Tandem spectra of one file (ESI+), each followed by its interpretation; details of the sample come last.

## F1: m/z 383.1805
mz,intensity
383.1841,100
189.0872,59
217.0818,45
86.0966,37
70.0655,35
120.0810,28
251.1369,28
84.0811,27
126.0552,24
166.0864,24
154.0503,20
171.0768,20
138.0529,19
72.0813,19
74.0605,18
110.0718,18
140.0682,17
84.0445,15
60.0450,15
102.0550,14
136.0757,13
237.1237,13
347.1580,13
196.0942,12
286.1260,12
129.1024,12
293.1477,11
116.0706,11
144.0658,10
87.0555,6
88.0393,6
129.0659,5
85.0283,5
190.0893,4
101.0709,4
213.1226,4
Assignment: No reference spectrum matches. Ranked ion formulas (unconfirmed): C18H27N2O7+ (score 0.11, explains 96%). Precursor loses 2 H2O to 347.1580, C5H8O4 to 251.1369, C6H10O4 to 237.1237. Low-mass fragments fit 144.0658 C6H10NO3+, 129.0659 C5H9N2O2+, 120.0810 C8H10N+, 116.0706 C5H10NO2+, 102.0550 C4H8NO2+, 101.0709 C4H9N2O+, 88.0393 C3H6NO2+, 87.0555 C3H7N2O+, 86.0966 C5H12N+, 85.0283 C4H5O2+, 84.0811 C5H10N+, 84.0445 C4H6NO+, 74.0605 C3H8NO+, 72.0813 C4H10N+, 70.0655 C4H8N+, 60.0450 C2H6NO+. Commonly read as 120.0810 (phenylalanine immonium), 86.0966 (leucine or isoleucine immonium), 84.0811 (lysine or pipecolate immonium), though other structures fit. tR 91 s.

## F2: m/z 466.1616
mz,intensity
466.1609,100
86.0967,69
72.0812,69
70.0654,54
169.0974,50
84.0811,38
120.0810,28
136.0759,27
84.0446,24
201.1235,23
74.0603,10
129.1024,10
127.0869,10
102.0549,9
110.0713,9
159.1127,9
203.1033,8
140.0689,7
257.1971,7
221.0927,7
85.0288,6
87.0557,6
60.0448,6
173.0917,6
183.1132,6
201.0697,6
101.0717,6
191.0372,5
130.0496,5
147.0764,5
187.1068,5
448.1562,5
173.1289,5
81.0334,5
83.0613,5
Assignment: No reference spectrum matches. Ranked ion formulas (unconfirmed): C24H24N3O7+ (score 0.18, explains 94%). Low-mass fragments fit 147.0764 C5H11N2O3+, 130.0496 C5H8NO3+, 120.0810 C8H10N+, 102.0549 C4H8NO2+, 101.0717 C4H9N2O+, 87.0557 C3H7N2O+, 86.0967 C5H12N+, 85.0288 C4H5O2+, 84.0811 C5H10N+, 84.0446 C4H6NO+, 83.0613 C4H7N2+, 74.0603 C3H8NO+, 72.0812 C4H10N+, 70.0654 C4H8N+, 60.0448 C2H6NO+. Commonly read as 120.0810 (phenylalanine immonium), 86.0967 (leucine or isoleucine immonium), 84.0811 (lysine or pipecolate immonium), though other structures fit. tR 92 s.

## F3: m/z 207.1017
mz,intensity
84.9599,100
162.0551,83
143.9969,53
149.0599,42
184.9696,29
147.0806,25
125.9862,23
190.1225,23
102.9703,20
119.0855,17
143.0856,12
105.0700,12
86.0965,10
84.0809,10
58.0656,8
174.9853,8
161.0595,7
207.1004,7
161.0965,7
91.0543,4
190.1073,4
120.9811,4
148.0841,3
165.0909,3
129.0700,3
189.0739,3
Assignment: Likely calcium adduct ion: CaC6H19N2O3+. (p = 0.64). tR 92 s.

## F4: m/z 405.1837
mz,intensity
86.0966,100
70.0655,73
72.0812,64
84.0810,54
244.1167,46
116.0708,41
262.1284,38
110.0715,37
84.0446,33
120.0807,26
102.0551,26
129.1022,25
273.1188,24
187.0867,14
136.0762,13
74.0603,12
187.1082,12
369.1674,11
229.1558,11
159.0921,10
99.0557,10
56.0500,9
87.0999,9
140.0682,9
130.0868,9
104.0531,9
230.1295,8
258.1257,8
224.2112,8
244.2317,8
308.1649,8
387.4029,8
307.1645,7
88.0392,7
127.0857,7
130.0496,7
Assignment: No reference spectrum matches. No confident formula. Low-mass fragments fit 130.0496 C5H8NO3+, 120.0807 C8H10N+, 116.0708 C5H10NO2+, 102.0551 C4H8NO2+, 99.0557 C4H7N2O+, 88.0392 C3H6NO2+, 86.0966 C5H12N+, 84.0810 C5H10N+, 84.0446 C4H6NO+, 74.0603 C3H8NO+, 72.0812 C4H10N+, 70.0655 C4H8N+, 56.0500 C3H6N+. Commonly read as 120.0807 (phenylalanine immonium), 86.0966 (leucine or isoleucine immonium), 84.0810 (lysine or pipecolate immonium), though other structures fit. tR 92 s.

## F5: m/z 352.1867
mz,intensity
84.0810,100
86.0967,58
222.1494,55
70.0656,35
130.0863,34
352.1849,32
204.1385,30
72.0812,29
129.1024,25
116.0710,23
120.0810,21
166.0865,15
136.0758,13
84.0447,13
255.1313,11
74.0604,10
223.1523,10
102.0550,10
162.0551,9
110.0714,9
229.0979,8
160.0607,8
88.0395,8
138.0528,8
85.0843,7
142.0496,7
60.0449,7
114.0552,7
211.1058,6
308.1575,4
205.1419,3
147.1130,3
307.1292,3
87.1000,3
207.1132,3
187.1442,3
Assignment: C17H26N3O5+; most likely C17H25N3O5 as [M+H]+. No structure assigned. This scan alone may not settle the call. (p = 0.78). tR 97 s.
Structure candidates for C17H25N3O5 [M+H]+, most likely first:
  Gly-Leu-Tyr, CC(C)CC(NC(=O)CN)C(=O)NC(Cc1ccc(O)cc1)C(=O)O: 5%
  Gly-Ile-Tyr, CCC(C)C(NC(=O)CN)C(=O)NC(Cc1ccc(O)cc1)C(=O)O: 4%
  Ile-Gly-Tyr, CCC(C)C(N)C(=O)NCC(=O)NC(Cc1ccc(O)cc1)C(=O)O: 4%
  Leu-Gly-Tyr, CC(C)CC(N)C(=O)NCC(=O)NC(Cc1ccc(O)cc1)C(=O)O: 4%
  none of these: 83%
Assigned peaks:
  60.0449 = C2H6NO+
  70.0656 = C4H8N+
  72.0812 = C4H10N+
  74.0604 = C3H8NO+
  84.0447 = C4H6NO+
  84.0810 = C5H10N+
  86.0967 = C5H12N+
  88.0395 = C3H6NO2+
  102.0550 = C4H8NO2+
  110.0714 = C5H8N3+
  114.0552 = C5H8NO2+
  116.0710 = C5H10NO2+
  120.0810 = C8H10N+
  129.1024 = C6H13N2O+
  130.0863 = C6H12NO2+
  136.0758 = C8H10NO+
  142.0496 = C6H8NO3+
  160.0607 = C6H10NO4+ (loss of C11H16N2O)
  162.0551 = C9H8NO2+ (loss of C8H18N2O3)
  166.0865 = C9H12NO2+ (loss of C8H14N2O3)
  204.1385 = C13H18NO+ (loss of C4H8N2O4)
  222.1494 = C13H20NO2+ (loss of C4H6N2O3)
  352.1849 = C17H26N3O5+ (precursor)

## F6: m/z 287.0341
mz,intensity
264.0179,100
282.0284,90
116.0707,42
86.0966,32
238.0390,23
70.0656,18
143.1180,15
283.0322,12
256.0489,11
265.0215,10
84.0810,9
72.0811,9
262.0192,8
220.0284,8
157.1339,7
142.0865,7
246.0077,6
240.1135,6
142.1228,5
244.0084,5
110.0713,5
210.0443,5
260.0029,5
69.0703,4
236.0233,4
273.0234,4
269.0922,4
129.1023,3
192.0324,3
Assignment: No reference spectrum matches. No confident formula. Low-mass fragments fit 86.0966 C5H12N+, 84.0810 C5H10N+, 72.0811 C4H10N+, 70.0656 C4H8N+. Commonly read as 86.0966 (leucine or isoleucine immonium), 70.0656 (proline immonium), though other structures fit. tR 98 s.

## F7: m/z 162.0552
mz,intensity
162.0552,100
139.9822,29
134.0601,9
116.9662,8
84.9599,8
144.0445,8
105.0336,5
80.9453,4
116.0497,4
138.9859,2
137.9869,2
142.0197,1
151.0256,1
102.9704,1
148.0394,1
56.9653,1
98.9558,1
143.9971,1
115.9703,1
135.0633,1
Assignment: C9H8NO2+; most likely C9H7NO2 as [M+H]+. No structure assigned. tR 96 s.

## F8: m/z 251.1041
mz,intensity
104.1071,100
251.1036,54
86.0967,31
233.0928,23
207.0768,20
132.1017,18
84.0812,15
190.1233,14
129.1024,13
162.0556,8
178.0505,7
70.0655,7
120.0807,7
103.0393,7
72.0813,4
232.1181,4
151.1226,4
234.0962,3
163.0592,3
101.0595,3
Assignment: C12H15N2O4+; most likely C12H14N2O4 as [M+H]+. No structure assigned. tR 98 s.

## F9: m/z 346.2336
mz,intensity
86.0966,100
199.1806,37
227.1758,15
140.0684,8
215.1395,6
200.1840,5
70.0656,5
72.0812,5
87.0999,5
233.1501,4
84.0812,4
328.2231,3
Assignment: Tentatively Leu-Leu-Thr, CC(C)CC(N)C(=O)NC(CC(C)C)C(=O)NC(C(=O)O)C(C)O or a related isomer (C16H31N3O5, [M+H]+). Likely class: Polypeptides. (p = 0.51). tR 96 s.
Assigned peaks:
  70.0656 = C4H8N+
  72.0812 = C4H10N+
  86.0966 = C5H12N+
  199.1806 = C11H23N2O+ (loss of C5H9NO4)
  215.1395 = C10H19N2O3+ (loss of C6H13NO2)
  227.1758 = C12H23N2O2+ (loss of C4H9NO3)
  233.1501 = C10H21N2O4+ (loss of C6H11NO)

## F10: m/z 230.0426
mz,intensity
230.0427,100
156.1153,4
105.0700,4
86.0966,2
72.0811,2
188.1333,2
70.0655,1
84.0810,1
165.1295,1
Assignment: Tentative composition C10H9NNaO4+. This ion alone may not settle the call. tR 98 s.

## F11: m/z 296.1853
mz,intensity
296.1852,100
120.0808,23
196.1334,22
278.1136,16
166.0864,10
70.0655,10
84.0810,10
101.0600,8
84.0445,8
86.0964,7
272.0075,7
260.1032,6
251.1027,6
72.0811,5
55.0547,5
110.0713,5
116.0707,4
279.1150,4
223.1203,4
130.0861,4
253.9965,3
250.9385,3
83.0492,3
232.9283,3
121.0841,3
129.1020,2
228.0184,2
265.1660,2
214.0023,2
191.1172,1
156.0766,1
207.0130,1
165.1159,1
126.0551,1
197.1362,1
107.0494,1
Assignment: Tentative composition C16H26NO4+. (p = 0.69). tR 95 s.
Assigned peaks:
  55.0547 = C4H7+
  70.0655 = C4H8N+
  72.0811 = C4H10N+
  83.0492 = C5H7O+
  84.0445 = C4H6NO+
  84.0810 = C5H10N+
  86.0964 = C5H12N+
  101.0600 = C5H9O2+ (loss of C11H17NO2)
  107.0494 = C7H7O+ (loss of C9H19NO3)
  116.0707 = C5H10NO2+ (loss of C11H16O2)
  120.0808 = C8H10N+ (loss of C8H16O4)
  126.0551 = C6H8NO2+ (loss of C10H18O2)
  130.0861 = C6H12NO2+ (loss of C10H14O2)
  166.0864 = C9H12NO2+ (loss of C7H14O2)
  196.1334 = C11H18NO2+ (loss of C5H8O2)
  223.1203 = C12H17NO3+•
  296.1852 = C16H26NO4+ (precursor)

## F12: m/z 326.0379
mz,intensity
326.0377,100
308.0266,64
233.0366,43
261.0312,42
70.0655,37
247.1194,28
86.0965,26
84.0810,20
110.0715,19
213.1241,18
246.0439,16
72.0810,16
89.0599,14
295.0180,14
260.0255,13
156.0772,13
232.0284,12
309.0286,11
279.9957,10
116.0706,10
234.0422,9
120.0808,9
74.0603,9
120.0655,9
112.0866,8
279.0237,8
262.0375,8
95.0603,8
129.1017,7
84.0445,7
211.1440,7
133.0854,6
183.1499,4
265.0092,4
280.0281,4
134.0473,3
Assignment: [M+H]+ of C11H11N5O3S2, probably Urothion, CSc1c(C(O)CO)sc2nc3nc(N)[nH]c(=O)c3nc12. Likely class: Pteridines and derivatives. (p = 0.75). tR 92 s.
Structure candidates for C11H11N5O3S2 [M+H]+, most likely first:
  Urothion, CSc1c(C(O)CO)sc2nc3nc(N)[nH]c(=O)c3nc12: 75%
  none of these: 25%
Assigned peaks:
  70.0655 = C4H8N+
  74.0603 = C3H8NO+
  84.0445 = C4H6NO+
  95.0603 = C5H7N2+
  110.0715 = C5H8N3+
  120.0808 = C8H10N+
  134.0473 = C5H4N5+ (loss of C6H8O3S2)
  232.0284 = C9H6N5OS+ (loss of C2H6O2S)
  246.0439 = C10H8N5OS+ (loss of CH4O2S)
  260.0255 = C10H6N5O2S+ (loss of CH6OS)
  261.0312 = C10H7N5O2S+•
  279.0237 = C10H9N5OS2+•
  279.9957 = C9H6N5O2S2+ (loss of C2H6O)
  295.0180 = C10H9N5O2S2+•
  308.0266 = C11H10N5O2S2+ (loss of H2O)
  326.0377 = C11H12N5O3S2+ (precursor)

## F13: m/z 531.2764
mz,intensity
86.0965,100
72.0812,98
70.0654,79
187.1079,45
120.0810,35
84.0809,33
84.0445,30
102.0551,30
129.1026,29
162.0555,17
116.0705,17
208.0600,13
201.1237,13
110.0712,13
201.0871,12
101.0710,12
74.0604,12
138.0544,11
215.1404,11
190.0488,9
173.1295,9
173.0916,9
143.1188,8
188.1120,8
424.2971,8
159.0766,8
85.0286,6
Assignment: C22H39N6O9+; most likely C22H38N6O9 as [M+H]+. No structure assigned. Likely class: Polypeptides. This scan alone may not settle the call. (p = 0.86). tR 95 s.
Assigned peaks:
  70.0654 = C4H8N+
  72.0812 = C4H10N+
  74.0604 = C3H8NO+
  84.0445 = C4H6NO+
  84.0809 = C5H10N+
  85.0286 = C4H5O2+
  86.0965 = C5H12N+
  101.0710 = C4H9N2O+
  102.0551 = C4H8NO2+
  110.0712 = C5H8N3+
  116.0705 = C5H10NO2+
  120.0810 = C8H10N+
  129.1026 = C6H13N2O+
  138.0544 = C7H8NO2+
  143.1188 = C7H15N2O+
  159.0766 = C6H11N2O3+
  162.0555 = C9H8NO2+
  173.0916 = C7H13N2O3+
  173.1295 = C8H17N2O2+
  187.1079 = C8H15N2O3+
  201.0871 = C8H13N2O4+
  201.1237 = C9H17N2O3+
  208.0600 = C10H10NO4+
  215.1404 = C10H19N2O3+

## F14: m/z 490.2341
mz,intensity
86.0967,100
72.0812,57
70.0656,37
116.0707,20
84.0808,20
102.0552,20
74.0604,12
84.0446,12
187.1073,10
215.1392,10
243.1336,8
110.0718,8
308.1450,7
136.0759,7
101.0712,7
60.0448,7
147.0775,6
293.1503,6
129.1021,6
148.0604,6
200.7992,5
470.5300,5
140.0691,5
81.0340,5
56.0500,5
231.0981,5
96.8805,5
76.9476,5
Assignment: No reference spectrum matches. No confident formula. Low-mass fragments fit 116.0707 C5H10NO2+, 102.0552 C4H8NO2+, 101.0712 C4H9N2O+, 86.0967 C5H12N+, 84.0808 C5H10N+, 84.0446 C4H6NO+, 81.0340 C5H5O+, 74.0604 C3H8NO+, 72.0812 C4H10N+, 70.0656 C4H8N+, 60.0448 C2H6NO+, 56.0500 C3H6N+. Commonly read as 86.0967 (leucine or isoleucine immonium), 84.0808 (lysine or pipecolate immonium), 70.0656 (proline immonium), though other structures fit. tR 91 s.

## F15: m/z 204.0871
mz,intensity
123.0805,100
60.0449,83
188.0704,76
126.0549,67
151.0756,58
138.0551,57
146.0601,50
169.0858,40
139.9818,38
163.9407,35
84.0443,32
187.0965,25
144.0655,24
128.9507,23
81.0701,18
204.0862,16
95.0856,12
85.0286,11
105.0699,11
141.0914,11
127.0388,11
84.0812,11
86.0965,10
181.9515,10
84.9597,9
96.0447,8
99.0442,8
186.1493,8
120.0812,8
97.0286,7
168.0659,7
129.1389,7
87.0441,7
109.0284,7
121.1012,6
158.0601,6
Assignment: The ion is C8H14NO5+. tR 92 s.

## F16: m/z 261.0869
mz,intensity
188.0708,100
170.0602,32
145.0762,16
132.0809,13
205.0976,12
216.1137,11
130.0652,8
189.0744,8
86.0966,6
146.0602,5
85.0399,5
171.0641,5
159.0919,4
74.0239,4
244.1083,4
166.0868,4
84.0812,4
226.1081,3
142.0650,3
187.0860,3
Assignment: Tentatively O=C(O)C1Cc2c([nH]c3ccccc23)C(C(=O)O)N1 (C13H12N2O4, [M+H]+). (p = 0.68). tR 97 s.
Structure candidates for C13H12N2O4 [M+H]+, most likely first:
  O=C(O)C1Cc2c([nH]c3ccccc23)C(C(=O)O)N1: 68%
  none of these: 32%
Assigned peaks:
  74.0239 = C2H4NO2+ (loss of C11H9NO2)
  85.0399 = C3H5N2O+ (loss of C10H8O3)
  130.0652 = C9H8N+ (loss of C4H5NO4)
  132.0809 = C9H10N+ (loss of C4H3NO4)
  145.0762 = C9H9N2+ (loss of C4H4O4)
  146.0602 = C9H8NO+ (loss of C4H5NO3)
  159.0919 = C10H11N2+ (loss of C3H2O4)
  170.0602 = C11H8NO+ (loss of C2H5NO3)
  188.0708 = C11H10NO2+ (loss of C2H3NO2)
  205.0976 = C11H13N2O2+ (loss of C2O2)

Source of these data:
Organism or sample type: Mus musculus
Instrument: Q Exactive
Preparation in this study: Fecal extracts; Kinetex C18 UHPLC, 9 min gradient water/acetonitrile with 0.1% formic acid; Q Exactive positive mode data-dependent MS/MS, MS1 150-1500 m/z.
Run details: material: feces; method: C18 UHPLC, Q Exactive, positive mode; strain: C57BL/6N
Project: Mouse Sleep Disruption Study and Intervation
Keywords: Sleep Disruption
